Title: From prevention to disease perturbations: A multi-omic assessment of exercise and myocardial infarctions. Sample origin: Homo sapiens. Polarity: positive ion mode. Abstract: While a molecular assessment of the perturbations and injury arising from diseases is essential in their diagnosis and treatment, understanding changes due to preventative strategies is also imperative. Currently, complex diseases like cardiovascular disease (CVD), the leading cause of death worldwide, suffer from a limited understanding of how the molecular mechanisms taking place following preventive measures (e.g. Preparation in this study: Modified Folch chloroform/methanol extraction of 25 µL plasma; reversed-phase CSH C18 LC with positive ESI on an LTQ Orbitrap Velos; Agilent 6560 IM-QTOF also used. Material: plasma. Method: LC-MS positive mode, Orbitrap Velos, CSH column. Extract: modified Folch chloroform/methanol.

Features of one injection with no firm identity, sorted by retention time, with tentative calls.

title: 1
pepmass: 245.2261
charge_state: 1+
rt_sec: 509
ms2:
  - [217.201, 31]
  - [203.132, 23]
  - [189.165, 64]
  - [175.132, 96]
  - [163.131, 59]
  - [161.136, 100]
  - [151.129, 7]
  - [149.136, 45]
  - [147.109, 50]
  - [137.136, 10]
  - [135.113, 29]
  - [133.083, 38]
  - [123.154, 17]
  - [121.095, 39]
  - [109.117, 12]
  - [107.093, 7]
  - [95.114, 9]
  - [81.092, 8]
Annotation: The ion is C18H29+. Possibly formed in the source. Some main peaks are unassigned, so the spectrum may be mixed.

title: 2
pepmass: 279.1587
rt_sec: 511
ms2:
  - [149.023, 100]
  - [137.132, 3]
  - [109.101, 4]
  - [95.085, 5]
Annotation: Likely formula C16H22O4 ([M+H]+, ion C16H23O4+). Class: Benzene and substituted derivatives.
Possible structures for C16H22O4 [M+H]+ (probability): Dibutyl phthalate, CCCCOC(=O)c1ccccc1C(=O)OCCCC (0.30); Diisobutyl phthalate, CC(C)COC(=O)c1ccccc1C(=O)OCC(C)C (0.07); MEHP, CCCCC(CC)COC(=O)c1ccccc1C(=O)O (0.05); not listed (0.58)
Peak formulas, by exact mass: m/z 149.023 C8H5O3+ loss of C8H18O; m/z 109.101 C8H13+ loss of C8H10O4; m/z 95.085 C7H11+ loss of C9H12O4

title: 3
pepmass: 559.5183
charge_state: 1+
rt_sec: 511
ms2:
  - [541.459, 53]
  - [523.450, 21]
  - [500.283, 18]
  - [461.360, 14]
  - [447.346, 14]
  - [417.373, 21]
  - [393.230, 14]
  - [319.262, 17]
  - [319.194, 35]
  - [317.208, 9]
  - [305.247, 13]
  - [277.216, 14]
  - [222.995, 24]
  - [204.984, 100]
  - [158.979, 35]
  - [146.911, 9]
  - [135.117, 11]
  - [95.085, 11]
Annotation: Ion formula probably C36H67N2O2+. A better scan would help confirm this.

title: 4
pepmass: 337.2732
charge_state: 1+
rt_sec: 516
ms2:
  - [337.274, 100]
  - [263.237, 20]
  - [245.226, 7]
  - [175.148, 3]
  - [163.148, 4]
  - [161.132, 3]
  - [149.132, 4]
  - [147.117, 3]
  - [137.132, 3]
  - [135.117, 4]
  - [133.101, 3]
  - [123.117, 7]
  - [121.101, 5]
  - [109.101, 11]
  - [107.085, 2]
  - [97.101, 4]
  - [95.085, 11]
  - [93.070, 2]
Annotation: Likely the lipid MG 18:2 (C21H38O4, [M+H-H2O]+).
Peak formulas, by exact mass: m/z 337.274 C21H37O3+ (precursor); m/z 263.237 C18H31O+ loss of C3H6O2; m/z 245.226 C18H29+ loss of C3H8O3; m/z 175.148 C13H19+ loss of C8H18O3; m/z 163.148 C12H19+ loss of C9H18O3; m/z 161.132 C12H17+ loss of C9H20O3; m/z 149.132 C11H17+ loss of C10H20O3; m/z 147.117 C11H15+ loss of C10H22O3; m/z 137.132 C10H17+; m/z 135.117 C10H15+; m/z 133.101 C10H13+; m/z 123.117 C9H15+; m/z 121.101 C9H13+; m/z 109.101 C8H13+; m/z 107.085 C8H11+; m/z 97.101 C7H13+; m/z 95.085 C7H11+; m/z 93.070 C7H9+

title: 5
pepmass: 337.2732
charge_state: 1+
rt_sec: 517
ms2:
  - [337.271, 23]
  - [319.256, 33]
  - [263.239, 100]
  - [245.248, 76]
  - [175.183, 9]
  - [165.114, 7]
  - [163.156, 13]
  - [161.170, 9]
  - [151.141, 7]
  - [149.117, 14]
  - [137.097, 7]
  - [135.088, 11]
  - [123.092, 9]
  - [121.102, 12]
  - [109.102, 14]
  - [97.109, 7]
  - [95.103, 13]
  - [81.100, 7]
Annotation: Ion formula probably C21H37O3+.

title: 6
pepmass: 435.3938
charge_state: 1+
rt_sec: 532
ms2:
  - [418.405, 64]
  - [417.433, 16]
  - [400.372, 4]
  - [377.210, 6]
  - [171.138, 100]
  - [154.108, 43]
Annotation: Ion formula probably C27H51N2O2+. A better scan would help confirm this. Some main peaks are unassigned, so the spectrum may be mixed.

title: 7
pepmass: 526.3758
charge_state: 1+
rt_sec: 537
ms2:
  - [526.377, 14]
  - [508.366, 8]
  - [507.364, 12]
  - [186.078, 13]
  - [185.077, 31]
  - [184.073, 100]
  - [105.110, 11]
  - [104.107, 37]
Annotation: The ion is C26H55NO7P+. Class: Glycerophospholipids. The selected precursor is its M+2 isotope peak.

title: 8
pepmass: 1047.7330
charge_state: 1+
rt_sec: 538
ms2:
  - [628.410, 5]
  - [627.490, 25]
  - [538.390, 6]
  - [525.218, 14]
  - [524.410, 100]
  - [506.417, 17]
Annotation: The ion is C52H109N2O14P2+. A better scan would help confirm this. Some main peaks are unassigned, so the spectrum may be mixed.

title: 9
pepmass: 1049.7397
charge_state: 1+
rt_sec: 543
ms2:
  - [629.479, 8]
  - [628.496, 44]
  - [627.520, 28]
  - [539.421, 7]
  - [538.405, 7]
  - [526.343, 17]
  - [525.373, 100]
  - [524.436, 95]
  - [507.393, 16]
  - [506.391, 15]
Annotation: Ion formula probably C52H109N2O14P2+. The selected precursor is its M+2 isotope peak.

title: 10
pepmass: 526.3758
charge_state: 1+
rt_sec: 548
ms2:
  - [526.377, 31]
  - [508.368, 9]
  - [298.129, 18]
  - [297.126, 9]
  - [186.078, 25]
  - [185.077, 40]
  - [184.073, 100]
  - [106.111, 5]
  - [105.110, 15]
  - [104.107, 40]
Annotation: Ion formula probably C26H55NO7P+. The selected precursor is its M+2 isotope peak.

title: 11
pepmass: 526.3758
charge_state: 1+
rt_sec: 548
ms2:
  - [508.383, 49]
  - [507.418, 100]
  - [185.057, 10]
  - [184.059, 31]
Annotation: Ion formula probably C26H55NO7P+. The selected precursor is its M+2 isotope peak.

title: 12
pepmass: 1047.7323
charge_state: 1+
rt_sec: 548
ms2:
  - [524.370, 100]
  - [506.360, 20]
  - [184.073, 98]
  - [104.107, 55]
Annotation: The ion is C52H109N2O14P2+. Class: Glycerophospholipids.
Peak formulas, by exact mass: m/z 506.360 C26H53NO6P+; m/z 184.073 C5H15NO4P+; m/z 104.107 C5H14NO+

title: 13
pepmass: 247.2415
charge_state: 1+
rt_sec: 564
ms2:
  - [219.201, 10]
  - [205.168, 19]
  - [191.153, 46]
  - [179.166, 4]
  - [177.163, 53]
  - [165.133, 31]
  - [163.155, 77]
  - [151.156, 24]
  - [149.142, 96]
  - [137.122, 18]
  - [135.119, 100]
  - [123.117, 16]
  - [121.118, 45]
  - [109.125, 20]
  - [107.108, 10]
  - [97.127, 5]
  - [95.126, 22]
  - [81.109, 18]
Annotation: Ion formula probably C18H31+. A better scan would help confirm this. Some main peaks are unassigned, so the spectrum may be mixed.

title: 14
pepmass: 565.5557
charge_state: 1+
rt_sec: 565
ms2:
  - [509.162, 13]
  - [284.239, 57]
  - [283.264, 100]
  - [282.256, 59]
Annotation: Ion formula probably C36H71N2O2+. The selected precursor is its M+2 isotope peak.

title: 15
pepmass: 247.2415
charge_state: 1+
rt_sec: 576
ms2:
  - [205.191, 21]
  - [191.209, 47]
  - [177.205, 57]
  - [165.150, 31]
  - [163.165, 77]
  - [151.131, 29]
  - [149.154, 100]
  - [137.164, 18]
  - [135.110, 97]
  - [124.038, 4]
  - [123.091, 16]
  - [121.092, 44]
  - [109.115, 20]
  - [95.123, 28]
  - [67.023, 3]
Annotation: The ion is C18H31+. A better scan would help confirm this. Some main peaks are unassigned, so the spectrum may be mixed.
